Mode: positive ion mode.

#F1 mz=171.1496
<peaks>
(171.149 10000) [precursor]
(89.072 5430) [C3H9N2O+ loss of C6H10]
(88.953 4312)
(72.045 2668) [C3H6NO+ loss of C6H13N]
(106.964 735)
(83.086 567) [C6H11+ loss of C3H8N2O]
(148.019 479)
(130.008 361)
(129.979 313)
(72.082 291) [C4H10N+ loss of C5H9NO]
(147.990 267)
(153.092 224)
</peaks>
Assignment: [M+H]+ of C9H18N2O; best candidate, uncertain: 3-Cyclohexyl-1,1-dimethylurea, CN(C)C(=O)NC1CCCCC1. Confidence 0.52. Eluted at 1533 s.
Possible structures for C9H18N2O [M+H]+ (probability): 3-Cyclohexyl-1,1-dimethylurea, CN(C)C(=O)NC1CCCCC1: 52%; not listed: 48%

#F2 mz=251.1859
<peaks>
(59.050 10000) [C3H7O+]
(117.092 2610) [C6H13O2+]
(234.121 1254)
(98.985 753)
(57.034 625) [C3H5O+]
(57.071 607) [C4H9+]
(177.127 580)
(205.122 576)
(251.185 559) [precursor]
(195.065 456)
(188.115 416)
</peaks>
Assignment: Tentatively Tetrapropylene glycol, CC(O)COC(C)COC(C)COC(C)CO or a related isomer (C12H26O5, [M+H]+). Confidence 0.51. Eluted at 1505 s.
Possible structures for C12H26O5 [M+H]+ (probability): Tetrapropylene glycol, CC(O)COC(C)COC(C)COC(C)CO: 47%; CC(O)COCC(C)OC(C)COCC(C)O: 7%; 1-[2-[2-(2-hydroxypropoxy)propoxy]propoxy]propan-2-ol, CC(O)COCC(C)OCC(C)OCC(C)O: 6%; 3-[3-[3-(3-hydroxypropoxy)propoxy]propoxy]propan-1-ol, OCCCOCCCOCCCOCCCO: 4%; not listed: 36%

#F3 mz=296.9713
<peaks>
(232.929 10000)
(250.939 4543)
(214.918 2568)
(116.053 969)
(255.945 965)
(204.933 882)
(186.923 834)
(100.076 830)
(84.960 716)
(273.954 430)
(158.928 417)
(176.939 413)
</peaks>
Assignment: Reads as inorganic or metal-containing ion. Confidence 0.80. Eluted at 1503 s.

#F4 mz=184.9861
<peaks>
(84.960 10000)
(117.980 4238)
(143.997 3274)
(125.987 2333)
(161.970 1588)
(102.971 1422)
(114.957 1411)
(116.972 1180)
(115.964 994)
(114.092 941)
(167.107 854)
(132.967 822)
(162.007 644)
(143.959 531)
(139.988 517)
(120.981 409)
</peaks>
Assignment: Reads as inorganic or metal-containing ion. Confidence 0.80. Eluted at 1534 s.

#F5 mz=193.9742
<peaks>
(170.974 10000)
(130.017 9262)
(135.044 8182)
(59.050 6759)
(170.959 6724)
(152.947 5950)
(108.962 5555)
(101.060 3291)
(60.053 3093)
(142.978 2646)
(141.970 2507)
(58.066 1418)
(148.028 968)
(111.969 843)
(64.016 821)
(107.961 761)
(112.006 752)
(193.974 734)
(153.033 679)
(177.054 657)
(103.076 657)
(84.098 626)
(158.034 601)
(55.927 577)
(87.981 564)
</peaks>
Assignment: No confident formula. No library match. Eluted at 1513 s.

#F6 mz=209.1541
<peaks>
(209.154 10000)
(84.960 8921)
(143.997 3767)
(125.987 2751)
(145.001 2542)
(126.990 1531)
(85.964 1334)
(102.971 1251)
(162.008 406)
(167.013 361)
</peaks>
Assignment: Ion formula probably C13H21O2+. The call may need more than this one scan. Some main peaks are unassigned, so the spectrum may be mixed. Eluted at 1500 s.

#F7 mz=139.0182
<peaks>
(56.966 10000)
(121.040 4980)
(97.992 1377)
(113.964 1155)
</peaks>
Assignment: Probably not a sample metabolite as such: calcium adduct ion, CaC4H7N2O+. Confidence 0.92. Eluted at 1505 s.

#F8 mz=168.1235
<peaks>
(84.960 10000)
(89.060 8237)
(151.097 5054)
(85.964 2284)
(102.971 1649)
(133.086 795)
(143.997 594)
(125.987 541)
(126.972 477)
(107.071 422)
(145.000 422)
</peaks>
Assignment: Likely formula C6H14O4 ([M+NH4]+, ion C6H18NO4+). Some main peaks are unassigned, so the spectrum may be mixed. Eluted at 1502 s.

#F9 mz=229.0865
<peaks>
(229.086 10000) [precursor]
(201.091 1371) [C13H13O2+ loss of CO]
(151.039 1014) [C8H7O3+ from *C=Cc1cc(OC)cc(=O)o1]
(131.049 806) [C9H7O+ loss of C5H6O2]
(105.034 391) [C7H5O+]
(186.068 285) [C12H10O2+•]
(169.065 211) [C12H9O+ loss of C2H4O2]
(141.070 201) [C11H9+ loss of C3H4O3]
(183.082 184) [C13H11O+ loss of CH2O2]
(130.159 143)
(211.075 118) [C14H11O2+ loss of H2O]
(197.060 116) [C13H9O2+ loss of CH4O]
(179.049 113) [C13H7O+ loss of CH6O2]
(168.057 76)
(164.967 72)
</peaks>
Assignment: Likely Desmethoxyyangonin, COc1cc(C=Cc2ccccc2)oc(=O)c1 (C14H12O3, [M+H]+). Confidence 0.72. Eluted at 1536 s.
Possible structures for C14H12O3 [M+H]+ (probability): Desmethoxyyangonin, COc1cc(C=Cc2ccccc2)oc(=O)c1: 72%; 6-benzoyl-3-methoxycyclohexa-2,4-dien-1-one, COC1=CC(=O)C(C(=O)c2ccccc2)C=C1: 11%; not listed: 17%

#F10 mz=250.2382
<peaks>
(107.071 10000) [C4H11O3+]
(233.117 7324)
(89.060 6079)
(187.112 4292)
(233.211 3074) [C13H29O3+ loss of NH3]
(117.070 2722)
(71.086 2377) [C5H11+]
(101.060 1987) [C5H9O2+]
(85.102 1685) [C6H13+]
(57.071 1114) [C4H9+]
(215.107 922)
(155.086 521)
(91.055 466)
(183.081 464)
</peaks>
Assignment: Tentatively 2-(2-nonoxyethoxy)ethanol, CCCCCCCCCOCCOCCO or a related isomer (C13H28O3, [M+NH4]+). Confidence 0.51. Eluted at 1540 s.
Possible structures for C13H28O3 [M+NH4]+ (probability): 2-(2-nonoxyethoxy)ethanol, CCCCCCCCCOCCOCCO: 40%; 2-[2-(7-methyloctoxy)ethoxy]ethanol, CC(C)CCCCCCOCCOCCO: 8%; 2-[2-(6-methyloctoxy)ethoxy]ethanol, CCC(C)CCCCCOCCOCCO: 4%; not listed: 48%

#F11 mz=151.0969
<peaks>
(89.060 10000) [C4H9O2+ from *CCOCCO]
(128.020 4531)
(87.005 1736)
(100.025 1438)
(110.009 691)
(146.030 619)
(105.004 610)
(118.035 590)
(113.964 421)
</peaks>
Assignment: Likely Triethylene glycol, OCCOCCOCCO (C6H14O4, [M+H]+). Confidence 0.80. Eluted at 1512 s.
Possible structures for C6H14O4 [M+H]+ (probability): Triethylene glycol, OCCOCCOCCO: 80%; not listed: 20%

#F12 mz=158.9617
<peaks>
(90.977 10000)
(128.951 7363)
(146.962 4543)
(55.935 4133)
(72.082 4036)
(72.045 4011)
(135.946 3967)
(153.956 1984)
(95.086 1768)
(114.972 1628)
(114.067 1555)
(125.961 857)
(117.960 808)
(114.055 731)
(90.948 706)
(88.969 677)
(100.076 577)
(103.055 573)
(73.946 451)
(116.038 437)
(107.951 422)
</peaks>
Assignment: Reads as inorganic or metal-containing ion. Confidence 0.80. Eluted at 1496 s.

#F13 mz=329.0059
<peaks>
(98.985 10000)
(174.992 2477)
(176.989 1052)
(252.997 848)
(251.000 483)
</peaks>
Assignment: Ion formula probably C9H19Cl3O4P+. What was isolated is the M+2 isotope of that ion. Eluted at 1535 s.

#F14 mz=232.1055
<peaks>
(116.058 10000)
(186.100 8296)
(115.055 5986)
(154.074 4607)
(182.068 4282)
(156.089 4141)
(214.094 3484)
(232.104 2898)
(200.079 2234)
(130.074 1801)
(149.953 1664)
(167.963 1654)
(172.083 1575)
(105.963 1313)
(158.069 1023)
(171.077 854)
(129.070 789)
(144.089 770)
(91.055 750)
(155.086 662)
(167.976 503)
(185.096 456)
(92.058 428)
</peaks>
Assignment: The ion is C14H15O3+. What was isolated is the M+1 isotope of that ion. Eluted at 1502 s.

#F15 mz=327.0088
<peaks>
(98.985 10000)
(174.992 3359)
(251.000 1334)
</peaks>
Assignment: Ion formula probably C9H19Cl3O4P+. Eluted at 1512 s.

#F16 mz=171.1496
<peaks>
(171.149 10000) [precursor]
(89.072 5811) [C3H9N2O+ loss of C6H10]
(88.953 4099)
(72.045 2581) [C3H6NO+ loss of C6H13N]
(83.086 673) [C6H11+ loss of C3H8N2O]
(106.964 582)
(148.019 409)
(147.990 365)
(130.008 336)
(72.082 332) [C4H10N+ loss of C5H9NO]
(129.979 279)
(55.055 246) [C4H7+]
</peaks>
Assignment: [M+H]+ of C9H18N2O; best candidate, uncertain: 3-Cyclohexyl-1,1-dimethylurea, CN(C)C(=O)NC1CCCCC1. Confidence 0.52. Eluted at 1498 s.
Possible structures for C9H18N2O [M+H]+ (probability): 3-Cyclohexyl-1,1-dimethylurea, CN(C)C(=O)NC1CCCCC1: 52%; not listed: 48%

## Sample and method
Species: Piper sarmentosum
Mass spectrometer: Q Exactive
Study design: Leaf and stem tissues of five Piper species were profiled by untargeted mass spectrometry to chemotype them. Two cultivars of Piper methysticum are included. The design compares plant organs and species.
Material: stem
Title: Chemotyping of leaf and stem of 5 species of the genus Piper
